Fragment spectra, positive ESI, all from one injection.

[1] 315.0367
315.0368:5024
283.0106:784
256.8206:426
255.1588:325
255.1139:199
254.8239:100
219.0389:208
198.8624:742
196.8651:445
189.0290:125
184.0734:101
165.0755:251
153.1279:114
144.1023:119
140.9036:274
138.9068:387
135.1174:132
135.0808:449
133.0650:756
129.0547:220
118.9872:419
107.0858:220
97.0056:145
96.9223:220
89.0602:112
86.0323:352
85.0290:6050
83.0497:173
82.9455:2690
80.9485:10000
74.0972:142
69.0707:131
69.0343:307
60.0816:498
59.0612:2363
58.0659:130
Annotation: Best ion formula, uncertain: C7H18NaO8P2+. A better scan would help confirm this. Much of the strong signal is not assigned to this ion. Retention time: 0.7 min.

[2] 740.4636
740.4647:1987 C32H70NO17+ (precursor)
726.8079:233
723.4347:2201 C32H67O17+ (NH3 lost)
367.7824:633
364.8273:205
316.7757:327
314.7798:1292
312.7818:801
309.1913:271
281.2340:170
265.1658:222
258.8170:225
256.8210:913
221.1385:562 C10H21O5+
198.8629:221
196.8657:244
177.1122:1749 C8H17O4+
147.0473:379
133.0860:4592 C6H13O3+
131.0702:296
114.8934:167
113.9491:162
112.8961:250
96.9224:207
95.0165:370
92.1297:136
89.0603:10000 C4H9O2+
87.0447:1836 C4H7O2+
80.9487:640
Annotation: [M+NH4]+ of C32H66O17; best candidate, uncertain: HO-PEG16-OH, OCCOCCOCCOCCOCCOCCOCCOCCOCCOCCOCCOCCOCCOCCOCCOCCO. Class: Organooxygen compounds. Estimated probability 0.60. Retention time: 0.7 min.
Ranked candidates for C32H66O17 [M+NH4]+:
- HO-PEG16-OH, OCCOCCOCCOCCOCCOCCOCCOCCOCCOCCOCCOCCOCCOCCOCCOCCO 0.60
- CCOC(O)COCCOCCOCCOCCOCCOCCOCCOCCOCCOCCOCCOCCOCCOCCO 0.03
- not listed 0.37

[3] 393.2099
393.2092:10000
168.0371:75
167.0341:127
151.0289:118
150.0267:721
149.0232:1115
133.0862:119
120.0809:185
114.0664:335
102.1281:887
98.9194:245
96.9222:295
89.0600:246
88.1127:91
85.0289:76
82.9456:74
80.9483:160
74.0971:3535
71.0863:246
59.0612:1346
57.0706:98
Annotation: Fragments with one fitting formula: 120.0809 C8H10N+, 102.1281 C6H16N+, 89.0600 C4H9O2+, 74.0971 C4H12N+, 71.0863 C5H11+, 59.0612 C2H7N2+. Retention time: 0.7 min.

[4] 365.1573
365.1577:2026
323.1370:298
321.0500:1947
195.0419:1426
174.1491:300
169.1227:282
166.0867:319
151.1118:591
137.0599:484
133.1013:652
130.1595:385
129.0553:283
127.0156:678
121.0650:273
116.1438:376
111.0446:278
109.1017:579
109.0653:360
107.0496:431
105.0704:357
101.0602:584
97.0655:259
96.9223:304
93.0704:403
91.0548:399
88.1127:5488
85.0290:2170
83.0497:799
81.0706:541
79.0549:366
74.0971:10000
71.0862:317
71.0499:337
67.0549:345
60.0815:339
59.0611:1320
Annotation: Formula candidates: C15H21N6O5+ (score 0.09, explains 89%). Fragments with one fitting formula: 133.1013 C10H13+, 109.1017 C8H13+, 88.1127 C5H14N+, 85.0290 C4H5O2+, 81.0706 C6H9+, 74.0971 C4H12N+, 59.0611 C2H7N2+. Retention time: 0.8 min.

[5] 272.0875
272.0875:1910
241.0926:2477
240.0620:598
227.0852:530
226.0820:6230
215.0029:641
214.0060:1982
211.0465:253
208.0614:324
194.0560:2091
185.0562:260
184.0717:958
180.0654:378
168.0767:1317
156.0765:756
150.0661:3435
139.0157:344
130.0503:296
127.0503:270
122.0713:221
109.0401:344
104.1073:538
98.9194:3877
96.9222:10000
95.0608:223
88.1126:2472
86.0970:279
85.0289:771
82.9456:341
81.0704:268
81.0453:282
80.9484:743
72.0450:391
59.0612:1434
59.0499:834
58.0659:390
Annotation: Ion C10H14N3O6+, likely [M+H]+ of C10H13N3O6; structure open. Retention time: 0.7 min.

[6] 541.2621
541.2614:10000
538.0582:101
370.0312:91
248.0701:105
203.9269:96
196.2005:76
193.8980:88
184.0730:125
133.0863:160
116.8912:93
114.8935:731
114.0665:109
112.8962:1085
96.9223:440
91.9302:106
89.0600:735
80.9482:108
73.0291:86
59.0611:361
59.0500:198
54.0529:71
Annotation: Fragments with one fitting formula: 89.0600 C4H9O2+, 73.0291 C3H5O2+, 59.0611 C2H7N2+, 59.0500 C3H7O+. Retention time: 0.7 min.

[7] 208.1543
208.1542:10000 C9H22NO4+ (precursor)
190.0989:364
150.1125:1119 C6H16NO3+ (C3H6O lost)
150.0138:142
149.0601:138
149.0233:1337
148.0428:123
147.1211:226
146.1176:4858 C7H16NO2+ (C2H6O2 lost)
146.0810:79
132.1020:839 C6H14NO2+ (C3H8O2 lost)
128.1070:77
121.0324:141
120.0811:99
115.0993:98
114.0915:221 C6H12NO+ (C3H10O3 lost)
104.0707:117
98.0968:110
96.0813:474 C6H10N+
94.0656:111
90.9771:183
88.0763:1067 C4H10NO+
86.0972:170
82.9455:2415
81.0580:116
80.9485:2389
79.0549:131
74.0607:780 C3H8NO+
72.0815:68
72.0451:97
70.0658:1749 C4H8N+
69.0706:93
68.0502:122
59.0500:955 C3H7O+
58.0659:351 C3H8N+
56.0503:87
Annotation: Ion C9H22NO4+, likely [M+H]+ of C9H21NO4; structure open. Estimated probability 0.81. Retention time: 0.7 min.

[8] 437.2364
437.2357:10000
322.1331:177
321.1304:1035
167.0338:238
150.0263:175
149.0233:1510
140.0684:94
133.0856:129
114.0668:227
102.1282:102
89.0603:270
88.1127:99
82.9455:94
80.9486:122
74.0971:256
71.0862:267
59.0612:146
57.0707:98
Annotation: Fragments with one fitting formula: 102.1282 C6H16N+, 89.0603 C4H9O2+, 88.1127 C5H14N+, 74.0971 C4H12N+, 71.0862 C5H11+, 59.0612 C2H7N2+, 57.0707 C4H9+. Retention time: 0.7 min.

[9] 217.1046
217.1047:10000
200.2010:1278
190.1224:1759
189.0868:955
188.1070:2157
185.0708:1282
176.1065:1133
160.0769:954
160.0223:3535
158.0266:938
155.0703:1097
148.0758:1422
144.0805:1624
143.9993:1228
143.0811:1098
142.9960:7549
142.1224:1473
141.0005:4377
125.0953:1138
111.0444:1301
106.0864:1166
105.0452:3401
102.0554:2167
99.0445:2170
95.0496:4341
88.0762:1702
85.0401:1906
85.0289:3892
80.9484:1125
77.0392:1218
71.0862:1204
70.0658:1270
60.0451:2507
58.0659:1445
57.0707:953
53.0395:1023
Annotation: Fragments with one fitting formula: 106.0864 C4H12NO2+, 88.0762 C4H10NO+, 85.0401 C3H5N2O+, 77.0392 C6H5+, 71.0862 C5H11+, 57.0707 C4H9+, 53.0395 C4H5+. Retention time: 0.8 min.

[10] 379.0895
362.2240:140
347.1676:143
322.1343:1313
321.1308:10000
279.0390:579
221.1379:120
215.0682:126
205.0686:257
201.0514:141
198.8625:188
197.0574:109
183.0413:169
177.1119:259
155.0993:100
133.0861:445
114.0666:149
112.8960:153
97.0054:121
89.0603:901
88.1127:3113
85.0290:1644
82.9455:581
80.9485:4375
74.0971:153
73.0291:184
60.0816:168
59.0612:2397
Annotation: Likely metal adduct ion. Estimated probability 0.50. Retention time: 0.7 min.

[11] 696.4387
696.4371:2118 C30H66NO16+ (precursor)
680.4145:432
679.4103:2112 C30H63O16+ (NH3 lost)
591.3588:128
485.2983:109
309.1902:115
283.1750:159
221.1387:444 C10H21O5+
219.1226:136
191.0737:119
184.0728:107
178.1155:102
177.1122:1643 C8H17O4+
175.0965:190
147.0473:377
134.0896:188
133.0860:4441 C6H13O3+
131.0703:328
117.0918:165
112.8959:138
95.0163:365
90.0635:322
89.0602:10000 C4H9O2+
87.0445:1691 C4H7O2+
Annotation: Likely HO-PEG15-OH, OCCOCCOCCOCCOCCOCCOCCOCCOCCOCCOCCOCCOCCOCCOCCO (C30H62O16, [M+NH4]+). Class: Organooxygen compounds. Estimated probability 0.87. Retention time: 0.7 min.
Ranked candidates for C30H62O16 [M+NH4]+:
- HO-PEG15-OH, OCCOCCOCCOCCOCCOCCOCCOCCOCCOCCOCCOCCOCCOCCOCCO 0.87
- not listed 0.13

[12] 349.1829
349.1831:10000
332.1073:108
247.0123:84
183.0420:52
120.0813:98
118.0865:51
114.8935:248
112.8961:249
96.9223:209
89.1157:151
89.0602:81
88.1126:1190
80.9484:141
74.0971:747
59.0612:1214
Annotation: Formula candidates: C12H25N6O6+ (score 0.10, explains 59%). Fragments with one fitting formula: 120.0813 C8H10N+, 89.0602 C4H9O2+, 88.1126 C5H14N+, 74.0971 C4H12N+, 59.0612 C2H7N2+. Retention time: 0.7 min.

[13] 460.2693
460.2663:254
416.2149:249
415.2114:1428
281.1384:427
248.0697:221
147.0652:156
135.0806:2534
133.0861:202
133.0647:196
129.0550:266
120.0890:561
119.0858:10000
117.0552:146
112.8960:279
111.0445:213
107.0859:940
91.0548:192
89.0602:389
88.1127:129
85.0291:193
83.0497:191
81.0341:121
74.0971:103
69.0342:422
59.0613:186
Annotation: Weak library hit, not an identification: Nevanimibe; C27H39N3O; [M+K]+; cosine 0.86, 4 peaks. Formula candidates: C26H38NO6+ (score 0.56, explains 85%). Under C26H38NO6+: main product ions: 415.2114 C24H31O6+, 281.1384 C15H21O5+, 135.0806 C9H11O+, 119.0858 C9H11+, 107.0859 C8H11+, 69.0342 C4H5O+. Losses from the precursor: C2H7N to 415.2114. Retention time: 0.7 min.

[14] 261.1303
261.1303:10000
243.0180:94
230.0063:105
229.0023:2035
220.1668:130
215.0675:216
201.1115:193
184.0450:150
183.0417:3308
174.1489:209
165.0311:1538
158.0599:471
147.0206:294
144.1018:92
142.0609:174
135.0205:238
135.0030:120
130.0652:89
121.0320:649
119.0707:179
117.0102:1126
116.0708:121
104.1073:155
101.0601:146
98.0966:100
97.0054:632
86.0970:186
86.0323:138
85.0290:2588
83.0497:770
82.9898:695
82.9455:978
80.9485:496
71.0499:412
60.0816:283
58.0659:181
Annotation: Fragments with one fitting formula: 142.0609 C5H8N3O2+, 119.0707 C5H11O3+, 71.0499 C4H7O+, 60.0816 C3H10N+, 58.0659 C3H8N+. Retention time: 0.7 min.

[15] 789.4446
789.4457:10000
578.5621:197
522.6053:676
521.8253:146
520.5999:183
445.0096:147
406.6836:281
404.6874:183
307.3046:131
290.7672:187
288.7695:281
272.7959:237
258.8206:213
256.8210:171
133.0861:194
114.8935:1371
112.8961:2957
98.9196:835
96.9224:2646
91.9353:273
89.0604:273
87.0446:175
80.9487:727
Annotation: Best ion formula, uncertain: C34H70NaO18+. Another ion of the same compound would help confirm this. Retention time: 0.7 min.

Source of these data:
Species: Homo sapiens
This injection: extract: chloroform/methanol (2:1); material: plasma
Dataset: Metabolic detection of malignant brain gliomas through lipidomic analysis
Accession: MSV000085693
